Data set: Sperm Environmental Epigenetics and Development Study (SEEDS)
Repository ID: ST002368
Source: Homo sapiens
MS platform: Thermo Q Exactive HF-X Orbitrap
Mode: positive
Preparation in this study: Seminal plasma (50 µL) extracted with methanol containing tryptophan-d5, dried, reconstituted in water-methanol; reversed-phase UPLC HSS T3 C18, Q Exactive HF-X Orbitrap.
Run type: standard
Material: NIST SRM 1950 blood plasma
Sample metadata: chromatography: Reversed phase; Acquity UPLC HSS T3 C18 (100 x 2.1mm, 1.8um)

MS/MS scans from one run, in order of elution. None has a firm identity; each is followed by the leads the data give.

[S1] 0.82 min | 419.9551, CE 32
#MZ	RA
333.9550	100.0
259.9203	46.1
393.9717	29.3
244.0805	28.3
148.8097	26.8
Likely inorganic or metal-containing ion. Estimated probability 0.65.

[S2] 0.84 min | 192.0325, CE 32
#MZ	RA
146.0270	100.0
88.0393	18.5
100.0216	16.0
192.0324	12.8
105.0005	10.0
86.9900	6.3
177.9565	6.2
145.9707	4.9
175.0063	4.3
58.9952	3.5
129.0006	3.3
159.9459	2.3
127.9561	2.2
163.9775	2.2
[M+H]+ of C6H9NO4S; best candidate, uncertain: 2-methyl-1,3-thiazolidine-2,4-dicarboxylic acid, CC1(C(=O)O)NC(C(=O)O)CS1. Estimated probability 0.50.
Peak assignments: m/z 86.9900 C3H3OS+ | m/z 88.0393 C3H6NO2+ | m/z 100.0216 C4H6NS+ | m/z 105.0005 C3H5O2S+ | m/z 146.0270 C5H8NO2S+ | m/z 175.0063 C6H7O4S+ | m/z 192.0324 C6H10NO4S+ (precursor)
Possible structures for C6H9NO4S [M+H]+ (probability): 2-methyl-1,3-thiazolidine-2,4-dicarboxylic acid, CC1(C(=O)O)NC(C(=O)O)CS1 (0.50) | 2-(carboxymethyl)-1,3-thiazolidine-4-carboxylic acid, O=C(O)CC1NC(C(=O)O)CS1 (0.08) | 2-methyl-1,3-thiazolidine-2,5-dicarboxylic acid, CC1(C(=O)O)NCC(C(=O)O)S1 (0.05) | thiomorpholine-3,5-dicarboxylic acid, O=C(O)C1CSCC(C(=O)O)N1 (0.04) | other (0.33)

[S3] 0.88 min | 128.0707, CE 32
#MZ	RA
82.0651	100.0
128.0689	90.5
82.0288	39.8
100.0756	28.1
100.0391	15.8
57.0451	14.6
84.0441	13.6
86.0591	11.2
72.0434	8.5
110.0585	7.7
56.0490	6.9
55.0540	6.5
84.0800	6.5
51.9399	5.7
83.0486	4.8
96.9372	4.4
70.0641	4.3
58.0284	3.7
Precursor loses CO to 100.0756, C2H4 to 100.0391, CH2O2 to 82.0651, C2H6O to 82.0288. Tentative formulas, best first: C6H10NO2+, score 0.94. Assuming C6H10NO2+: assigned ions: 100.0756 C5H10NO+, 100.0391 C4H6NO2+, 86.0591 C4H8NO+, 84.0800 C5H10N+, 84.0441 C4H6NO+, 83.0486 C5H7O+, 82.0651 C5H8N+, 82.0288 C4H4NO+, 56.0490 C3H6N+, 55.0540 C4H7+. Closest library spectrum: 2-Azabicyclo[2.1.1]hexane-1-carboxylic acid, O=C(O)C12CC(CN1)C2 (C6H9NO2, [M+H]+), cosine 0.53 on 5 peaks; too weak to name it.

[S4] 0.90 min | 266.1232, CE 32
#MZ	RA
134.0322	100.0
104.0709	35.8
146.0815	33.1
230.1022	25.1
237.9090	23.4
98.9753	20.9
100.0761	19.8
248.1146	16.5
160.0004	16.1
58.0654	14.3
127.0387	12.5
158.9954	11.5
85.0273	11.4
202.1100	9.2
Tentative composition C10H20NO7+. Another ion of the same compound would help confirm this.

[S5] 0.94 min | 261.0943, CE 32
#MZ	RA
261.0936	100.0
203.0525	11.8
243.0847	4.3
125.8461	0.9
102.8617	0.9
Tentative composition C9H18NaO7+. Estimated probability 0.85.
Peak assignments: m/z 203.0525 C6H12NaO6+ | m/z 243.0847 C9H16NaO6+ | m/z 261.0936 C9H18NaO7+ (precursor)

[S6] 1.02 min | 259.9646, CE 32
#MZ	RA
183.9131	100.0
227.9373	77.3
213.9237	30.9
Likely inorganic or metal-containing ion. Estimated probability 0.80.

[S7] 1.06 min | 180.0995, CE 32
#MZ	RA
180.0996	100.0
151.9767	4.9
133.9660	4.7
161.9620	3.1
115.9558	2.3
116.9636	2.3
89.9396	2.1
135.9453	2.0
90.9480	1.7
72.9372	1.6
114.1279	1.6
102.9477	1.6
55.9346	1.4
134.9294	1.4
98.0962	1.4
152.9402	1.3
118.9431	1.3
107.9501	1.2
The ion is C8H15NNaO2+. Another ion of the same compound would help confirm this.

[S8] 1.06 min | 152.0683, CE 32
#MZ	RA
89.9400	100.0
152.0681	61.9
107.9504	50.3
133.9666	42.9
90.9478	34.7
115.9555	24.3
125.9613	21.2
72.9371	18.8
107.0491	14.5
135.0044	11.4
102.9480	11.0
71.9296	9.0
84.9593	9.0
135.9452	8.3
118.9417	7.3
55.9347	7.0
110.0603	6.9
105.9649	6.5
Tentative composition C6H11NNaO2+. Another ion of the same compound would help confirm this. Some main peaks are unassigned, so the spectrum may be mixed.

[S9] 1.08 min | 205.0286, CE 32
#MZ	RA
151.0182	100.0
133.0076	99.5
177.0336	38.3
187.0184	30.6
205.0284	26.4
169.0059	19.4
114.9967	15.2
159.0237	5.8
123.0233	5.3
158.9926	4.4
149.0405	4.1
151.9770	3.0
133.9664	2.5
Precursor loses H2O to 187.0184, CO to 177.0336. No formula scored well. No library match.

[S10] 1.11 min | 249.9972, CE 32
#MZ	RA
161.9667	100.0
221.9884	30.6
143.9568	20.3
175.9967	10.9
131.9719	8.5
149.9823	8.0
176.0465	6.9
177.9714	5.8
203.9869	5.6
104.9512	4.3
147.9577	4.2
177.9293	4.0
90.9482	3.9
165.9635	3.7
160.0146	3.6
Likely inorganic or metal-containing ion. Estimated probability 0.65. The spectrum may be mixed.

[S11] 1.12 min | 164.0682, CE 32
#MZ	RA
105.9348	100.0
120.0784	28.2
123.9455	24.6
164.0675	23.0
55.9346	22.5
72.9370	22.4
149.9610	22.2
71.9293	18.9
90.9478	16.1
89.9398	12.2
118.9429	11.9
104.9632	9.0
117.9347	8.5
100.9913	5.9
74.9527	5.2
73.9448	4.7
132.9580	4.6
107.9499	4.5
The ion is C7H11NNaO2+. Another ion of the same compound would help confirm this. Some main peaks are unassigned, so the spectrum may be mixed.

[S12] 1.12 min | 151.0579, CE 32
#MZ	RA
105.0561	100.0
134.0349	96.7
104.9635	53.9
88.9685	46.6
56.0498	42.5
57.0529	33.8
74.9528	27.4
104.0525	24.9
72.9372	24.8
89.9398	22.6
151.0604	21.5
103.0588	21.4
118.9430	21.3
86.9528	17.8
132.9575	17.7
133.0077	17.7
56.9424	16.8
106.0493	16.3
Small ions: 56.0498 C3H6N+. No formula scored well. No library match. The spectrum may be mixed.

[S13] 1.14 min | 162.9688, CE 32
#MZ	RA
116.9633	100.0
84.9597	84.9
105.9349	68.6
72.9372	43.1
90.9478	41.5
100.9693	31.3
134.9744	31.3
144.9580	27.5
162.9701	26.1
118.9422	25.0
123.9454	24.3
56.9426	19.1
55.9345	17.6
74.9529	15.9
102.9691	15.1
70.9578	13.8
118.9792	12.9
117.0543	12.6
Likely inorganic or metal-containing ion. Estimated probability 0.65.

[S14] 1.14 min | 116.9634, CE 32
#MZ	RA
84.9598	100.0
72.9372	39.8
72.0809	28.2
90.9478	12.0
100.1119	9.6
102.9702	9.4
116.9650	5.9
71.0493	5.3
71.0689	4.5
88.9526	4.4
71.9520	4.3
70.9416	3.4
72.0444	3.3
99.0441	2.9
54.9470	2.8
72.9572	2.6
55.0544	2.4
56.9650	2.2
No formula scored well. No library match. The spectrum may be mixed.

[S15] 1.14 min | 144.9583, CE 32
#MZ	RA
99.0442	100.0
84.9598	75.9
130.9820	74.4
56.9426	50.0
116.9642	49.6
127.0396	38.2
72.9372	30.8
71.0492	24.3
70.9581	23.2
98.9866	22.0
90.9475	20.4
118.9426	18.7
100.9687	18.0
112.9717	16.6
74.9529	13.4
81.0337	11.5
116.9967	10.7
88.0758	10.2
Likely inorganic or metal-containing ion. Estimated probability 0.80. The spectrum may be mixed.
